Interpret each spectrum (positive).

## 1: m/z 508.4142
81.070 490 (C6H9+)
108.058 333 (C7H8O+•)
149.132 449 (C11H17+)
161.130 401
172.074 347 (C11H10NO+)
185.125 381
200.105 408
226.125 347
228.136 619 (C15H18NO+)
299.263 660
310.215 483 (C21H28NO+ (loss of C13H26O))
336.230 728 (C23H30NO+ (loss of C11H24O))
490.402 2715 (C34H52NO+ (loss of H2O))
490.454 320
491.411 1660 (C34H53NO+•)
492.418 2632
493.424 599
508.415 10000 (C34H54NO2+ (precursor))
Result: Best ion formula, uncertain: C34H54NO2+. tR 718 s.

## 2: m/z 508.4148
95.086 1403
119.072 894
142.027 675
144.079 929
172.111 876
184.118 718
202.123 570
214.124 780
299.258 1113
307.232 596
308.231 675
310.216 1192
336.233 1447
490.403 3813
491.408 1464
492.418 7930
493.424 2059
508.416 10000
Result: Losses from the precursor: H2O to 490.403. Small ions: 95.086 C7H11+. tR 723 s.

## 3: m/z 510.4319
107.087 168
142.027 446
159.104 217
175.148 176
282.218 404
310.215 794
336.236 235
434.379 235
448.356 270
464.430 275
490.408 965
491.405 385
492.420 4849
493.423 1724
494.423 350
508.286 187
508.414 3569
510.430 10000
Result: Losses from the precursor: H2O to 492.420. Candidate ion formulas, none certain: C34H56NO2+ (58% of fragment height). The first would be C34H55NO2 as [M+H]+. Under C34H56NO2+: assigned ions: 492.420 C34H54NO+, 448.356 C31H46NO+, 434.379 C31H48N+, 310.215 C21H28NO+. tR 727 s.

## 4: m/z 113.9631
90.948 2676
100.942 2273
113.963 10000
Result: Likely iron adduct ion: FeC2H4NO+. A better scan would help confirm this. tR 749 s.

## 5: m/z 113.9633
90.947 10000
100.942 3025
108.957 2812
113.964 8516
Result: Likely iron adduct ion: FeC2H4NO+. A better scan would help confirm this. tR 760 s.

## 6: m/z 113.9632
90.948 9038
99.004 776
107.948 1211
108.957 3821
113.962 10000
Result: Likely iron adduct ion: FeC2H4NO+. tR 761 s.

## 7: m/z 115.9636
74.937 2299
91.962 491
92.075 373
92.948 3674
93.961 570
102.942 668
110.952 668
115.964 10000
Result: Likely inorganic or metal-containing ion. tR 764 s.

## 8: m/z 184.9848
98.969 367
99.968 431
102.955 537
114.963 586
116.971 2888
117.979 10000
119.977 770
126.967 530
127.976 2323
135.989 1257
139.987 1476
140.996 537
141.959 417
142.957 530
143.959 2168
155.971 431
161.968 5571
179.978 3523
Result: Likely inorganic or metal-containing ion. tR 764 s.

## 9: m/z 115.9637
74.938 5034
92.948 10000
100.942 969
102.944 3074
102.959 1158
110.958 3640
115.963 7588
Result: Likely inorganic or metal-containing ion. tR 766 s.

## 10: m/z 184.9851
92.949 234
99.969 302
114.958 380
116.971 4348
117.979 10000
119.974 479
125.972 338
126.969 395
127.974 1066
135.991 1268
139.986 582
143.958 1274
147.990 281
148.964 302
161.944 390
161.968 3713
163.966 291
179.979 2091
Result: Likely inorganic or metal-containing ion. tR 766 s.

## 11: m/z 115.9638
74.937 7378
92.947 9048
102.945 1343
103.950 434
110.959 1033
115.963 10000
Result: Likely inorganic or metal-containing ion. tR 767 s.

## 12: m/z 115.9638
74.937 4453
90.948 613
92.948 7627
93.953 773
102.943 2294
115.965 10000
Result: Likely inorganic or metal-containing ion. tR 768 s.

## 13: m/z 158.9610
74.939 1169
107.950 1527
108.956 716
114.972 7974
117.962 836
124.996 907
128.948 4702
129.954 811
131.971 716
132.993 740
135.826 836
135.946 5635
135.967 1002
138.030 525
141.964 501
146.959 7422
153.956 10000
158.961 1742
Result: Likely inorganic or metal-containing ion. tR 770 s.

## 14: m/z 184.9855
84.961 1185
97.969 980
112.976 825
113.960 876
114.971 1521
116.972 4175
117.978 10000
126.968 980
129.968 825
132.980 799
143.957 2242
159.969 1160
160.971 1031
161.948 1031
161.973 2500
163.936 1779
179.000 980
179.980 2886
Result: Likely inorganic or metal-containing ion. A better scan would help confirm this. tR 771 s.

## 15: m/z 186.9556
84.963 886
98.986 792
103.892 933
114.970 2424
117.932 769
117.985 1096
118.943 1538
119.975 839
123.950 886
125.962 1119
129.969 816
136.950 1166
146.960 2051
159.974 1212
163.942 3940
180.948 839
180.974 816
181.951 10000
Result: Likely inorganic or metal-containing ion. tR 772 s.

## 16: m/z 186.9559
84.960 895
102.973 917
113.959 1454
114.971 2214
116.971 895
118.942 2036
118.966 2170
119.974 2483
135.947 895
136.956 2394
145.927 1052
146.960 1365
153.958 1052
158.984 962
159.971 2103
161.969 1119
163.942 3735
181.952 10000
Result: Likely inorganic or metal-containing ion. tR 772 s.

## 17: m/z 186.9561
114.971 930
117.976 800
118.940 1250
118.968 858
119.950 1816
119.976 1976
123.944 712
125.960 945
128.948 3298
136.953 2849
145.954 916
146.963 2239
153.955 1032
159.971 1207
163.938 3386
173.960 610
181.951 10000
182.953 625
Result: Likely inorganic or metal-containing ion. tR 773 s.

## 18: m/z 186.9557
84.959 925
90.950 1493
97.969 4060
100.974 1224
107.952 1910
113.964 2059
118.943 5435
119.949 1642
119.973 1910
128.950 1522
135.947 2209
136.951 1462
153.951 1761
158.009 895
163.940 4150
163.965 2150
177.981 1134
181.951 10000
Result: Likely inorganic or metal-containing ion. tR 774 s.

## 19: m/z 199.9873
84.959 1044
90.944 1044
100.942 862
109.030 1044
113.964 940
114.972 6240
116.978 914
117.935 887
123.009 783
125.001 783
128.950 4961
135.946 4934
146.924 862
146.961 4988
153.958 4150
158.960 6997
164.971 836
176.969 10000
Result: Likely inorganic or metal-containing ion. tR 775 s.

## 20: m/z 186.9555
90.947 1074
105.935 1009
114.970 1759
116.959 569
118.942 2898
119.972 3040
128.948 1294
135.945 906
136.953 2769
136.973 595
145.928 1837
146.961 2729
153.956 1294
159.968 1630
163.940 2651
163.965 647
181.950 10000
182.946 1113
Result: Likely inorganic or metal-containing ion. tR 776 s.

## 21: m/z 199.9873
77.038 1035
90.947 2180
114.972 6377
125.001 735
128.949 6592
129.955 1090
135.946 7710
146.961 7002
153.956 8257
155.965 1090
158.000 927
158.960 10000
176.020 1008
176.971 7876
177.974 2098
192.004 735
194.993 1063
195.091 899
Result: Likely inorganic or metal-containing ion. tR 776 s.

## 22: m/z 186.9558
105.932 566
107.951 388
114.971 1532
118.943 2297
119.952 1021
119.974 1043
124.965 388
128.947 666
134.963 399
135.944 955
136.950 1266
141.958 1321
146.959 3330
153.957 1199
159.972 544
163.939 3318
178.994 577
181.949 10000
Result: Likely inorganic or metal-containing ion. tR 776 s.

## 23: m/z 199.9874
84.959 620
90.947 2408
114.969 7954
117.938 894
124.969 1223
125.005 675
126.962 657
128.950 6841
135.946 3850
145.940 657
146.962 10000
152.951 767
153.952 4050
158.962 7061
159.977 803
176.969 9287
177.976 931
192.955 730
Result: Likely inorganic or metal-containing ion. tR 778 s.

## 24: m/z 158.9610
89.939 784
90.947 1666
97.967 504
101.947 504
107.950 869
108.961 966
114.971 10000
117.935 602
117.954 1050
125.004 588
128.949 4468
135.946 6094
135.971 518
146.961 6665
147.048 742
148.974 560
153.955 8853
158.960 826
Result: Likely inorganic or metal-containing ion. tR 778 s.

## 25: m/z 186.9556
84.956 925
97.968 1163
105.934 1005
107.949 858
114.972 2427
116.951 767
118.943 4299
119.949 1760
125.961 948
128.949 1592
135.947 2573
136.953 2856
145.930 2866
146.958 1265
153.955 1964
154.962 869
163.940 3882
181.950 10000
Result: Likely inorganic or metal-containing ion. tR 778 s.

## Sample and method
Species: Homo sapiens
Mass spectrometer: maXis
Sample metadata: extract: 90% ethanol; method: RP C18 LC-MS/MS positive, maXis qTOF; material: feces (swab extract)
Data set: AMG 500 antibiotics 09222016
Tags: Fecal, American Gut, antibiotic
